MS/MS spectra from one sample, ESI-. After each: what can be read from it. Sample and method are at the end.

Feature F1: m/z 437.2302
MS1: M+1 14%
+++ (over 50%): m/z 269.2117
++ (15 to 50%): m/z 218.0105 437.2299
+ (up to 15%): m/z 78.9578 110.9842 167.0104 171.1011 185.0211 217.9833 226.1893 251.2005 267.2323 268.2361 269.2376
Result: Tentative composition C20H38O8P-. Observed at 7.7 min. Energy setting: 40.
Peaks:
437.2299 precursor
269.2117 C16H29O3- loss of C4H9O5P
267.2323 C17H31O2- loss of C3H7O6P
251.2005 C16H27O2- loss of C4H11O6P
185.0211 C4H10O6P-
171.1011 C9H15O3-
167.0104 C4H8O5P-
110.9842 CH4O4P-
78.9578 O3P-

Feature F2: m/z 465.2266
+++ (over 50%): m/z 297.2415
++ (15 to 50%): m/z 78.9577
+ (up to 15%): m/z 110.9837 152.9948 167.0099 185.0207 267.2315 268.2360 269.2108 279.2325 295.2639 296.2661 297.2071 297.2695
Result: Ranked ion formulas (unconfirmed): C21H38O9P- (74% of fragment height). The first would be C21H39O9P as [M-H]-. Assuming C21H38O9P-: assigned ions: 297.2415 C18H33O3-, 297.2071 C17H29O4-, 295.2639 C19H35O2-, 279.2325 C18H31O2-, 269.2108 C16H29O3-, 267.2315 C17H31O2-, 185.0207 C4H10O6P-, 167.0099 C4H8O5P-, 152.9948 C3H6O5P-, 110.9837 CH4O4P-, 78.9577 O3P-. The spectrum may be mixed. Observed at 7.7 min. Energy setting: 40.

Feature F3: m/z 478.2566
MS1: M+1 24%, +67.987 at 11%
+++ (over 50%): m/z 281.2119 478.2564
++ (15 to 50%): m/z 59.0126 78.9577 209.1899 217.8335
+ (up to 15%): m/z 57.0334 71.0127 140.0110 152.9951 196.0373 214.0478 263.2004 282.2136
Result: Likely formula C22H42NO8P ([M-H]-, ion C22H41NO8P-). Observed at 7.7 min. Energy setting: 40.
Candidates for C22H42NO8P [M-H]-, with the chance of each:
CCCCCC=CCCCCCCCC(=O)NCCOP(=O)(O)OCC(O)COC(C)=O, p=49%
not listed, p=51%
Peaks:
478.2564 precursor
281.2119 C17H29O3- loss of C5H12NO5P
214.0478 C5H13NO6P-
209.1899 C14H25O-
196.0373 C5H11NO5P-
140.0110 C2H7NO4P-
78.9577 O3P-
71.0127 C3H3O2-
59.0126 C2H3O2-
57.0334 C3H5O-

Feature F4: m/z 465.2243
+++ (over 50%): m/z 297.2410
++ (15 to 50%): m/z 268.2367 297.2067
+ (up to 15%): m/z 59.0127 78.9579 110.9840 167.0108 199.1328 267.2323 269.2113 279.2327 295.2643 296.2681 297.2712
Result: Ranked ion formulas (unconfirmed): C21H38O9P- (72% of fragment height). The first would be C21H39O9P as [M-H]-. Assuming C21H38O9P-: fragments: 297.2410 C18H33O3-, 297.2067 C17H29O4-, 279.2327 C18H31O2-, 269.2113 C16H29O3-, 267.2323 C17H31O2-, 199.1328 C11H19O3-, 167.0108 C4H8O5P-, 110.9840 CH4O4P-, 78.9579 O3P-, 59.0127 C2H3O2-. The spectrum may be mixed. Observed at 7.7 min. Energy setting: 40.

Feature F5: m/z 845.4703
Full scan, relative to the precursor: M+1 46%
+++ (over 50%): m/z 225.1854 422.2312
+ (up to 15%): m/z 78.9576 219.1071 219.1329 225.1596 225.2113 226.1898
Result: Tentative composition C38H75N2O14P2-. This ion alone may not settle the call. Observed at 7.7 min. Energy setting: 40.
Peaks:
225.1854 C14H25O2-
219.1329 C9H19N2O4-
78.9576 O3P-

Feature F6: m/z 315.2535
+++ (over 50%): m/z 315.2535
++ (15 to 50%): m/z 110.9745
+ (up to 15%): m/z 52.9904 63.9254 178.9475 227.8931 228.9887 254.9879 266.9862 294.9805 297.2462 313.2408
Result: Tentative composition C18H35O4-. The spectrum may be mixed. Observed at 7.7 min. Energy setting: 40.

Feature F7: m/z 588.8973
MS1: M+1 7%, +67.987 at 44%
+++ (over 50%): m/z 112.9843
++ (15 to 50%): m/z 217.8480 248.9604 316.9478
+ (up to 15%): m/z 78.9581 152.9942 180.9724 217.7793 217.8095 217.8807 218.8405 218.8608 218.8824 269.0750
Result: Likely inorganic or metal-containing ion. Observed at 7.7 min. Energy setting: 40.

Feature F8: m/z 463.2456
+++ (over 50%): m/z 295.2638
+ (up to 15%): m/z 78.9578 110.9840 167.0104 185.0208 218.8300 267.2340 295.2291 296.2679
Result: Ranked ion formulas (unconfirmed): C22H40O8P- (73% of fragment height). The first would be C22H41O8P as [M-H]-. Assuming C22H40O8P-: fragments: 295.2638 C19H35O2-, 167.0104 C4H8O5P-, 110.9840 CH4O4P-, 78.9578 O3P-. The spectrum may be mixed. Observed at 7.7 min. Energy setting: 40.

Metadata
Organism: Edwardsiella tarda
Instrument: Agilent 6470A
This injection: treatment: control (no arginine); time: 5 h; medium: M9 minimal medium; material: Bacterial cells; strain: ATCC 15947; chromatography: Normal phase; Agilent ZORBAX Eclipse Plus C18 (100 x 2.1 mm, 3.5 µm)
Project: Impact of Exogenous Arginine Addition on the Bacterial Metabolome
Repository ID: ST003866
